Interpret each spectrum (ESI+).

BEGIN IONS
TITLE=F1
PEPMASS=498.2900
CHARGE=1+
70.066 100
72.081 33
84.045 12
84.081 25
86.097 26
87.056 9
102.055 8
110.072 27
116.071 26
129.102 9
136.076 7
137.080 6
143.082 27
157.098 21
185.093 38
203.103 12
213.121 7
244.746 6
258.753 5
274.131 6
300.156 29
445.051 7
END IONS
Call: Small ions: 157.098 C7H13N2O2+, 143.082 C6H11N2O2+, 136.076 C8H10NO+, 129.102 C6H13N2O+, 116.071 C5H10NO2+, 110.072 C5H8N3+, 102.055 C4H8NO2+, 87.056 C3H7N2O+, 86.097 C5H12N+, 84.081 C5H10N+, 84.045 C4H6NO+, 72.081 C4H10N+, 70.066 C4H8N+. No confident formula. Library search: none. Eluted at 118 s.

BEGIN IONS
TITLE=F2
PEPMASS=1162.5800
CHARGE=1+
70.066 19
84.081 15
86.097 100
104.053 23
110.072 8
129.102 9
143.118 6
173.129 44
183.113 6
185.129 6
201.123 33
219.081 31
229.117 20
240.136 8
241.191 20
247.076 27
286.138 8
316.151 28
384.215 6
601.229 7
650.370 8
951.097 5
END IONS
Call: Small ions: 143.118 C7H15N2O+, 129.102 C6H13N2O+, 110.072 C5H8N3+, 86.097 C5H12N+, 84.081 C5H10N+, 70.066 C4H8N+. No confident formula. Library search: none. Eluted at 223 s.

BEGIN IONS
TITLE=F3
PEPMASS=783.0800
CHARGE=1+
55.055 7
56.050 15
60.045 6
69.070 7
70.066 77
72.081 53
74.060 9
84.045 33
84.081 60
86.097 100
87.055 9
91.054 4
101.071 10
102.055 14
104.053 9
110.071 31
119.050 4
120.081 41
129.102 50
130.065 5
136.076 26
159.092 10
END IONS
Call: Small ions: 159.092 C10H11N2+, 136.076 C8H10NO+, 130.065 C9H8N+, 129.102 C6H13N2O+, 120.081 C8H10N+, 110.071 C5H8N3+, 102.055 C4H8NO2+, 101.071 C4H9N2O+, 87.055 C3H7N2O+, 86.097 C5H12N+, 84.081 C5H10N+, 84.045 C4H6NO+, 74.060 C3H8NO+, 72.081 C4H10N+, 70.066 C4H8N+, 69.070 C5H9+, 60.045 C2H6NO+, 56.050 C3H6N+, 55.055 C4H7+. No confident formula. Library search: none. Eluted at 273 s.

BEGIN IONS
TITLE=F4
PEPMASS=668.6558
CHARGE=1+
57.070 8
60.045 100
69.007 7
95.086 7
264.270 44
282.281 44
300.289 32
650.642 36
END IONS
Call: A weak lead: Cer 42:0;O3, C42H85NO4, [M+H]+. (p = 0.68). Eluted at 522 s.
Peak assignments: 57.070 C4H9+; 60.045 C2H6NO+; 95.086 C7H11+; 264.270 C18H34N+; 282.281 C18H36NO+; 300.289 C18H38NO2+

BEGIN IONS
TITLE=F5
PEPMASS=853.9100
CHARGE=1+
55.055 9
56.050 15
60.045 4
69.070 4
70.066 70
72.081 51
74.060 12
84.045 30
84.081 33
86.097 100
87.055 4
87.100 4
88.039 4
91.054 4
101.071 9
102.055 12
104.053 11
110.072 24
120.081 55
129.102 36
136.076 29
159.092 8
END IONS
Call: Small ions: 159.092 C10H11N2+, 136.076 C8H10NO+, 129.102 C6H13N2O+, 120.081 C8H10N+, 110.072 C5H8N3+, 102.055 C4H8NO2+, 101.071 C4H9N2O+, 86.097 C5H12N+, 84.081 C5H10N+, 84.045 C4H6NO+, 74.060 C3H8NO+, 72.081 C4H10N+, 70.066 C4H8N+, 56.050 C3H6N+, 55.055 C4H7+. No confident formula. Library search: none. Eluted at 322 s.

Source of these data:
Organism or sample type: Mus musculus
Instrument: Q Exactive
Study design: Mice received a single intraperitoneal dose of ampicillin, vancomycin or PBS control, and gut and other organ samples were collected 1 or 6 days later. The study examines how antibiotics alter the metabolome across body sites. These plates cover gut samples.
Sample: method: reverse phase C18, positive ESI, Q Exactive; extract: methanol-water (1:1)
Data set: ABX 3D Mouse Plates 1-16
MassIVE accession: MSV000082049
